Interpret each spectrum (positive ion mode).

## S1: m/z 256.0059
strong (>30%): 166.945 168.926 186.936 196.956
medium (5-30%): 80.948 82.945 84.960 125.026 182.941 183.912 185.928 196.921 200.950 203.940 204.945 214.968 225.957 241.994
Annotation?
Reads as inorganic or metal-containing ion. Elutes at 937 s. Energy setting: 32.

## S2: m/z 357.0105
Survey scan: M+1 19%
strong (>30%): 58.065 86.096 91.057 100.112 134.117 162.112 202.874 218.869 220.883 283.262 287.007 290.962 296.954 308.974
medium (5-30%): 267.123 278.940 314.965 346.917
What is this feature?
Reads as inorganic or metal-containing ion. Elutes at 938 s. Energy setting: 32.

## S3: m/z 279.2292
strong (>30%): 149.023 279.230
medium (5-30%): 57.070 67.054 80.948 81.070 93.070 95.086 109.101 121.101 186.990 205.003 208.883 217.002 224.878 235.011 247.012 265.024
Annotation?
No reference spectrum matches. No confident formula. By mass alone: 67.054 C5H7+, 57.070 C4H9+. The spectrum may be mixed. Elutes at 939 s. Energy setting: 32.

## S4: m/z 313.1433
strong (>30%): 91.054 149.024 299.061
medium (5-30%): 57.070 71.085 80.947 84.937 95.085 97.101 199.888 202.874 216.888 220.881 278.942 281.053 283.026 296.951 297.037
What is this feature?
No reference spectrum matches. No confident formula. By mass alone: 97.101 C7H13+, 91.054 C7H7+, 57.070 C4H9+. The spectrum may be mixed. Elutes at 937 s. Energy setting: 32.

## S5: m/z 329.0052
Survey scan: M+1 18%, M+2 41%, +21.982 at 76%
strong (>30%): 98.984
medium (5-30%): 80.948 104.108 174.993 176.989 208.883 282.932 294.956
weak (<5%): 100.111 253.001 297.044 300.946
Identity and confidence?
Reads as inorganic or metal-containing ion. Elutes at 939 s. Energy setting: 32.

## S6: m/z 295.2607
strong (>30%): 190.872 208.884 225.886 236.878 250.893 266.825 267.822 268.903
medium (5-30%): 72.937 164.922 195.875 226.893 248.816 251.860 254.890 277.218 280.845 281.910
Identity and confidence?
Reads as inorganic or metal-containing ion. The spectrum may be mixed. Elutes at 936 s. Energy setting: 32.

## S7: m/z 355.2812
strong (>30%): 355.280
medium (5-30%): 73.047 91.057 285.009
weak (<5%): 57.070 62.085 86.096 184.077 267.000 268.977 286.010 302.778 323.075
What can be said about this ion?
Reads as siloxane background ion. The spectrum may be mixed. Elutes at 939 s. Energy setting: 32.

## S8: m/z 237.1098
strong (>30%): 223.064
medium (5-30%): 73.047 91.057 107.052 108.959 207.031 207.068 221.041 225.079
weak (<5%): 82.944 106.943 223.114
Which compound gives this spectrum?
Reads as siloxane background ion. The spectrum may be mixed. Elutes at 938 s. Energy setting: 32.

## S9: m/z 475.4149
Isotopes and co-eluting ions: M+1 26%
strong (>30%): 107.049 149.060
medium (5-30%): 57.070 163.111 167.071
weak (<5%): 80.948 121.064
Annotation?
Likely octadecyl 3-(3-tert-butyl-4-hydroxyphenyl)propanoate, CCCCCCCCCCCCCCCCCCOC(=O)CCc1ccc(O)c(C(C)(C)C)c1 or a close isomer (C31H54O3, [M+H]+). Elutes at 936 s. Energy setting: 32.
Ranked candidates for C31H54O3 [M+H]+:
octadecyl 3-(3-tert-butyl-4-hydroxyphenyl)propanoate, CCCCCCCCCCCCCCCCCCOC(=O)CCc1ccc(O)c(C(C)(C)C)c1, p=71%
tetradecyl 3-(3,5-ditert-butyl-4-hydroxyphenyl)propanoate, CCCCCCCCCCCCCCOC(=O)CCc1cc(C(C)(C)C)c(O)c(C(C)(C)C)c1, p=4%
something else, p=25%
Annotated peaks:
167.071: C9H11O3+
163.111: C11H15O+
149.060: C9H9O2+
121.064: C8H9O+
107.049: C7H7O+
57.070: C4H9+

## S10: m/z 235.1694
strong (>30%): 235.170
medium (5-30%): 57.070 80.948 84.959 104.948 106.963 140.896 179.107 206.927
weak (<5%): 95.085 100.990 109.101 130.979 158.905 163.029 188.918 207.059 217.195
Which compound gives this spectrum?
[M+H]+ of C15H22O2; a weak lead is 3,5-Ditert-butyl-4-hydroxybenzaldehyde, CC(C)(C)c1cc(C=O)cc(C(C)(C)C)c1O or something close to it. The spectrum may be mixed. Elutes at 937 s. Energy setting: 32.

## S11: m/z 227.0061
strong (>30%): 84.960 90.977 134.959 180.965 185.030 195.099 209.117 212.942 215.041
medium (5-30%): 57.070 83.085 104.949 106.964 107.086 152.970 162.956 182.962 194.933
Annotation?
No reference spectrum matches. No confident formula. Neutral losses: C2H6O to 180.965. The spectrum may be mixed. Elutes at 937 s. Energy setting: 32.

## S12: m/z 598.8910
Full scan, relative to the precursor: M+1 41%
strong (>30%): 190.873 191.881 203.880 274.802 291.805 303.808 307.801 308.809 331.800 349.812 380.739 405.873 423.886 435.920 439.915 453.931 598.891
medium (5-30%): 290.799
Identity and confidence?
Reads as inorganic or metal-containing ion. Elutes at 938 s. Energy setting: 32.

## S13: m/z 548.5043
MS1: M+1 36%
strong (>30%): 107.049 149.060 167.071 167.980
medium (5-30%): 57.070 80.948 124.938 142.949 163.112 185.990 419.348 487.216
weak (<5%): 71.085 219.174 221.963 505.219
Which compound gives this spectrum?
Likely Irganox 1076, CCCCCCCCCCCCCCCCCCOC(=O)CCc1cc(C(C)(C)C)c(O)c(C(C)(C)C)c1 or a close isomer (C35H62O3, [M+NH4]+). Likely class: Fatty Acyls. Elutes at 935 s. Energy setting: 32.
Ranked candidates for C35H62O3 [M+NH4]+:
Irganox 1076, CCCCCCCCCCCCCCCCCCOC(=O)CCc1cc(C(C)(C)C)c(O)c(C(C)(C)C)c1, p=79%
something else, p=21%
Annotated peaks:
219.174: C15H23O+
167.071: C9H11O3+
163.112: C11H15O+
149.060: C9H9O2+
107.049: C7H7O+
71.085: C5H11+
57.070: C4H9+

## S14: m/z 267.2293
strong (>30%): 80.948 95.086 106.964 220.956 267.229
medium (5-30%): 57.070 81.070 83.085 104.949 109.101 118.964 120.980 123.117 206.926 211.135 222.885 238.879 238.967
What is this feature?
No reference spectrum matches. No confident formula. By mass alone: 57.070 C4H9+. The spectrum may be mixed. Elutes at 935 s. Energy setting: 32.

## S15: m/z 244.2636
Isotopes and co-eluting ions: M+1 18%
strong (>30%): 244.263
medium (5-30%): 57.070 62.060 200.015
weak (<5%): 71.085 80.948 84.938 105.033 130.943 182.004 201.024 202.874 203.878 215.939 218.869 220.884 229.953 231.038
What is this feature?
Likely formula C15H33NO ([M+H]+, ion C15H34NO+). Elutes at 939 s. Energy setting: 32.

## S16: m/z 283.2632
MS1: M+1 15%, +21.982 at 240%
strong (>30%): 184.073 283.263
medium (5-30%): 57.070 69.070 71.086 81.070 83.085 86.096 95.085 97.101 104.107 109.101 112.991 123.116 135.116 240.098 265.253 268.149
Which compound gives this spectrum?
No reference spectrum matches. No confident formula. Neutral losses: H2O to 265.253. By mass alone: 109.101 C8H13+, 97.101 C7H13+, 95.085 C7H11+, 83.085 C6H11+, 81.070 C6H9+, 71.086 C5H11+, 69.070 C5H9+, 57.070 C4H9+. Elutes at 938 s. Energy setting: 32.

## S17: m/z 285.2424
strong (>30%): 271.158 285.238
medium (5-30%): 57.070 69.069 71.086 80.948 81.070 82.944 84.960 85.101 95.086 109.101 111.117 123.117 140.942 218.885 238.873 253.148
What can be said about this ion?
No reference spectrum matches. No confident formula. By mass alone: 123.117 C9H15+, 111.117 C8H15+, 109.101 C8H13+, 95.086 C7H11+, 85.101 C6H13+, 81.070 C6H9+, 71.086 C5H11+, 69.069 C5H9+, 57.070 C4H9+. The spectrum may be mixed. Elutes at 935 s. Energy setting: 32.

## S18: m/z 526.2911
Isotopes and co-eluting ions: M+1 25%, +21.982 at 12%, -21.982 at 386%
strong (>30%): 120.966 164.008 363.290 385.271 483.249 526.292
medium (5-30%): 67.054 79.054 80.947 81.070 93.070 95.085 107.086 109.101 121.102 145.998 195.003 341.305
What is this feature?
Ion formula C25H46NNaO7P+; adduct and structure open. Likely class: Glycerophospholipids. Elutes at 936 s. Energy setting: 32.
Annotated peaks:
526.292: C25H46NNaO7P+ (precursor)
483.249: C23H41NaO7P+
385.271: C23H38NaO3+
363.290: C23H39O3+
341.305: C21H41O3+
195.003: C3H9NaO6P+
164.008: C2H8NNaO4P+
145.998: C2H6NNaO3P+
121.102: C9H13+
109.101: C8H13+
107.086: C8H11+
95.085: C7H11+
93.070: C7H9+
81.070: C6H9+
79.054: C6H7+
67.054: C5H7+

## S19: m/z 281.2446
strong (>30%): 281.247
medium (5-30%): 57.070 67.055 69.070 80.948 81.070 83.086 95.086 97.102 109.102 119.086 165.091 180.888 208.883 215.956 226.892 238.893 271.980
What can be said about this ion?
Best ion formula, uncertain: C18H33O2+. The spectrum may be mixed. Elutes at 935 s. Energy setting: 32.
Annotated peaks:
281.247: C18H33O2+ (precursor)
119.086: C9H11+
109.102: C8H13+
97.102: C7H13+
95.086: C7H11+
83.086: C6H11+
81.070: C6H9+
69.070: C5H9+
67.055: C5H7+
57.070: C4H9+

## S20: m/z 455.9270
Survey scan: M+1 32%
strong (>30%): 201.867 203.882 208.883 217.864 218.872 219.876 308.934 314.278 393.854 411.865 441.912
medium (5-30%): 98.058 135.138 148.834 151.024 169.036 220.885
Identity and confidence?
Reads as inorganic or metal-containing ion. Elutes at 940 s. Energy setting: 32.

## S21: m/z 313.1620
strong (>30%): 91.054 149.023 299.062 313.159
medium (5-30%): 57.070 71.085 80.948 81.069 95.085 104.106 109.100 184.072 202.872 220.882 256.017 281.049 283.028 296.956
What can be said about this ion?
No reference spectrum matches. No confident formula. By mass alone: 91.054 C7H7+, 81.069 C6H9+, 71.085 C5H11+, 57.070 C4H9+. The spectrum may be mixed. Elutes at 939 s. Energy setting: 32.

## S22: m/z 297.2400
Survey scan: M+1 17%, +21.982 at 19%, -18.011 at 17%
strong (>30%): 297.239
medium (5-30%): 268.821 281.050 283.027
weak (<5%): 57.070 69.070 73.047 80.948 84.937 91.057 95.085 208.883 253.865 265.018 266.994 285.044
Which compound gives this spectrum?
Best ion formula, uncertain: C16H34NaO3+. This ion alone may not settle the call. Elutes at 937 s. Energy setting: 32.

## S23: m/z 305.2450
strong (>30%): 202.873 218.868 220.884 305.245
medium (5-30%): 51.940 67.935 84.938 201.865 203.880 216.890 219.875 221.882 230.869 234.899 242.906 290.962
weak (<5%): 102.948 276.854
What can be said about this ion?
Ion formula C18H34NaO2+; adduct and structure open. This ion alone may not settle the call. Much of the strong signal is not assigned to this ion. The spectrum may be mixed. Elutes at 935 s. Energy setting: 32.

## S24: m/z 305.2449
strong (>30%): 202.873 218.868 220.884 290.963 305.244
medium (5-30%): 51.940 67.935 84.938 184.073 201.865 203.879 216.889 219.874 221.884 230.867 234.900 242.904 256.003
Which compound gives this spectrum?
Ion formula C18H34NaO2+; adduct and structure open. This ion alone may not settle the call. Much of the strong signal is not assigned to this ion. The spectrum may be mixed. Elutes at 940 s. Energy setting: 32.

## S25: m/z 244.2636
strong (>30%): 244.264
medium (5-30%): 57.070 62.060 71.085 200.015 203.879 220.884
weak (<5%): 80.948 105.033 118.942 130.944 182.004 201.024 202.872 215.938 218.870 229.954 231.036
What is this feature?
Likely formula C15H33NO ([M+H]+, ion C15H34NO+). The spectrum may be mixed. Elutes at 935 s. Energy setting: 32.

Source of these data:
Species: Homo sapiens
Instrument: Thermo Q Exactive HF-X Orbitrap
Preparation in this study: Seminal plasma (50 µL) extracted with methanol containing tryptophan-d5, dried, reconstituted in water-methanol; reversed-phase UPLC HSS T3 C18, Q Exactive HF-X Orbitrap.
This injection: material: seminal plasma; clinical group: normal semen quality; birth outcome: Not-live birth; seminal quality: NSQ
Project: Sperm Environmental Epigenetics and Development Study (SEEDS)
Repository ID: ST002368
